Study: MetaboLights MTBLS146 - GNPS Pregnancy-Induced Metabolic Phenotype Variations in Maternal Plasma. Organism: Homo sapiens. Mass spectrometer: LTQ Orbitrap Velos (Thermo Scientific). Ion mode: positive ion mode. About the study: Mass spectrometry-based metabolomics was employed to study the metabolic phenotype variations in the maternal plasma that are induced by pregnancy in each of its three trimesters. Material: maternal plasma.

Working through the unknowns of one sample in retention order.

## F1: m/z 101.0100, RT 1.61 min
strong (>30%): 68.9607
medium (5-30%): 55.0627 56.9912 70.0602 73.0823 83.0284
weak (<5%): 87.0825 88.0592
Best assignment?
Reads as inorganic or metal-containing ion. A better scan would help confirm this.

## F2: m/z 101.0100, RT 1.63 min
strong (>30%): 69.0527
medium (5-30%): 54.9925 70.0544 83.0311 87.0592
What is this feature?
Reads as inorganic or metal-containing ion. A better scan would help confirm this.

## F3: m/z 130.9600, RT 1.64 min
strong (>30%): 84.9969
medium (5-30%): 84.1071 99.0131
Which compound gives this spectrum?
Reads as inorganic or metal-containing ion. A better scan would help confirm this.

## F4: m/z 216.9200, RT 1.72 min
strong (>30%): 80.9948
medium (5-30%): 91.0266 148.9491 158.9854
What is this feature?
Reads as inorganic or metal-containing ion. A better scan would help confirm this.

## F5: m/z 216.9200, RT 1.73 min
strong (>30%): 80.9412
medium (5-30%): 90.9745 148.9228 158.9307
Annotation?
Reads as inorganic or metal-containing ion.

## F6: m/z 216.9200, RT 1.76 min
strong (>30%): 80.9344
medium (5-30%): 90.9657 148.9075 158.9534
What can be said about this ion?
Reads as inorganic or metal-containing ion. A better scan would help confirm this.

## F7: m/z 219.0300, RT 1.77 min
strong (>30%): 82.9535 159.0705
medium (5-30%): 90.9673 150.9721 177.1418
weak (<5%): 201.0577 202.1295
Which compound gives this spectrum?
Reads as inorganic or metal-containing ion. A better scan would help confirm this.

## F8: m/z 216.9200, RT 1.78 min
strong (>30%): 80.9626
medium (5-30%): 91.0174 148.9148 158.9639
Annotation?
Reads as inorganic or metal-containing ion. A better scan would help confirm this.

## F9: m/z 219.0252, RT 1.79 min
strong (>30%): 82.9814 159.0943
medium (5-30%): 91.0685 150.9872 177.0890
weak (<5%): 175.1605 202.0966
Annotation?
Reads as inorganic or metal-containing ion. A better scan would help confirm this.

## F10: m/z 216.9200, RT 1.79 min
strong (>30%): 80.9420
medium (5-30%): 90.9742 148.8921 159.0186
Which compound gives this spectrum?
Reads as inorganic or metal-containing ion.

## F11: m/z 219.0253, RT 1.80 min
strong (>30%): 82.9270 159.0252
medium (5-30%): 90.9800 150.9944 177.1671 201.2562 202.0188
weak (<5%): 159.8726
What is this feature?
Reads as inorganic or metal-containing ion. A better scan would help confirm this.

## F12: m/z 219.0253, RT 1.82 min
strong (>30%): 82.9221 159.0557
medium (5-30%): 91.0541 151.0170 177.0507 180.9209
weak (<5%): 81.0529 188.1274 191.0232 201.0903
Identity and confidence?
Reads as inorganic or metal-containing ion. A better scan would help confirm this.

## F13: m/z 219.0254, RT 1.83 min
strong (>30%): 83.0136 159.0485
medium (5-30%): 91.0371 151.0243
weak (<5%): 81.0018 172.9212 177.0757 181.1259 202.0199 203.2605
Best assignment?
Reads as inorganic or metal-containing ion. A better scan would help confirm this.

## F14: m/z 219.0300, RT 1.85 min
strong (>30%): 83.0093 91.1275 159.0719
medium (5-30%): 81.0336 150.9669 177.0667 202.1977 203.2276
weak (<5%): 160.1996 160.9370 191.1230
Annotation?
Reads as inorganic or metal-containing ion. A better scan would help confirm this.

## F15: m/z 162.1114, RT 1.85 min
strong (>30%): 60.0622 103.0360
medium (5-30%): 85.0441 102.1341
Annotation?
Tentative composition C7H16NO3+. A better scan would help confirm this. Much of the strong signal is not assigned to this ion.

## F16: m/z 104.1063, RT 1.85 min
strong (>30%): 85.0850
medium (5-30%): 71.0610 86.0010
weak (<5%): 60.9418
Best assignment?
Tentative composition C5H14NO+. A better scan would help confirm this. Much of the strong signal is not assigned to this ion.

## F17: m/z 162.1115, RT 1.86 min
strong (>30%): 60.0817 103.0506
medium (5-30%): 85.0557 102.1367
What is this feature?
Tentative composition C7H16NO3+. A better scan would help confirm this. Much of the strong signal is not assigned to this ion.

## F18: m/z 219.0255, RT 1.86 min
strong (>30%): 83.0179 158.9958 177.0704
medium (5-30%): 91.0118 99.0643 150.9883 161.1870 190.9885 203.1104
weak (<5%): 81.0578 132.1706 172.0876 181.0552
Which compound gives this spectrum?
Reads as inorganic or metal-containing ion. A better scan would help confirm this.

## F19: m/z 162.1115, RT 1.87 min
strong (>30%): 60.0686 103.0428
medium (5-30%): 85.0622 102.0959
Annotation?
Tentative composition C7H16NO3+. A better scan would help confirm this. Much of the strong signal is not assigned to this ion.

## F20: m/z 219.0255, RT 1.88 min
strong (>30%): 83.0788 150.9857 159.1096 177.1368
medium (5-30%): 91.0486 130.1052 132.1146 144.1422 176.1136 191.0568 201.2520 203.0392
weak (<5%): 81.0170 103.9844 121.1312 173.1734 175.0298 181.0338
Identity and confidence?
Reads as inorganic or metal-containing ion. A better scan would help confirm this.

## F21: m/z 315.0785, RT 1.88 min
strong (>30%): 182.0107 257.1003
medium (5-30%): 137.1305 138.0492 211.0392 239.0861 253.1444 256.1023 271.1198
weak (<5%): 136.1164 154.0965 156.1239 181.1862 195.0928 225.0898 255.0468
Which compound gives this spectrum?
Tentative composition C10H16N2NaO8+. A better scan would help confirm this. Much of the strong signal is not assigned to this ion.

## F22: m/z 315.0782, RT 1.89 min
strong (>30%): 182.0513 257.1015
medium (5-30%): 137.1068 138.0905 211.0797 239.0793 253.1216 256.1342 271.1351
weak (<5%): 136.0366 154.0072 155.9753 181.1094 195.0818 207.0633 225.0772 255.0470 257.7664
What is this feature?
Composition C10H16N2NaO8+; not identified further. A better scan would help confirm this. Much of the strong signal is not assigned to this ion.

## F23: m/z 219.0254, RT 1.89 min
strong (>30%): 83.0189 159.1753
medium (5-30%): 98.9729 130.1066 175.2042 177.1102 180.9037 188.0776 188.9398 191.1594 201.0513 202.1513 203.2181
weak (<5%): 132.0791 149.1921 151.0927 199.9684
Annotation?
Reads as inorganic or metal-containing ion. A better scan would help confirm this.

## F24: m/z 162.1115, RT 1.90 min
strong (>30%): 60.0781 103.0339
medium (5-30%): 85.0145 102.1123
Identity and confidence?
Tentative composition C7H16NO3+. A better scan would help confirm this. Much of the strong signal is not assigned to this ion.

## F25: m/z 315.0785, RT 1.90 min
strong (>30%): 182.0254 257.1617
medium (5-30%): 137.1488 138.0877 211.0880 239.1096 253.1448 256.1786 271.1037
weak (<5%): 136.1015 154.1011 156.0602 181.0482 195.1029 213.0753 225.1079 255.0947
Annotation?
Tentative composition C10H16N2NaO8+. A better scan would help confirm this. Much of the strong signal is not assigned to this ion.
